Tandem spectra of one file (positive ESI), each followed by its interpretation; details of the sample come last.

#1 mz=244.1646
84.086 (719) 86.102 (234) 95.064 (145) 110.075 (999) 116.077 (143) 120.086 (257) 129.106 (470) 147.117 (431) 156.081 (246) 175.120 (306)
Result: Not annotated. Observed at 3.7 min.

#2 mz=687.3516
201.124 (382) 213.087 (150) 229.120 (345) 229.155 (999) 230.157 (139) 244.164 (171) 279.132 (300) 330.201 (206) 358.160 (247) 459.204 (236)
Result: Best ion formula, uncertain: C30H51N6O12+. Estimated probability 0.54. Observed at 3.6 min.
Assigned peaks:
- 459.204: C14H31N6O11+
- 330.201: C13H26N6O4+•
- 229.155: C11H21N2O3+
- 229.120: C11H13N6+
- 213.087: C9H13N2O4+
- 201.124: C9H17N2O3+

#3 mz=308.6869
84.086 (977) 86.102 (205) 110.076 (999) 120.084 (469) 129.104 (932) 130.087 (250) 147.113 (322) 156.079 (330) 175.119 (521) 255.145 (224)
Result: Unknown. Observed at 3.7 min.

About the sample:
Sample origin: Mus musculus
Acquired on: maXis 4G
Sample: extract: methanol-water (7:3); treatment: taurocholic acid gavage; material: jejunum
Dataset: Bile acids gavage experiment
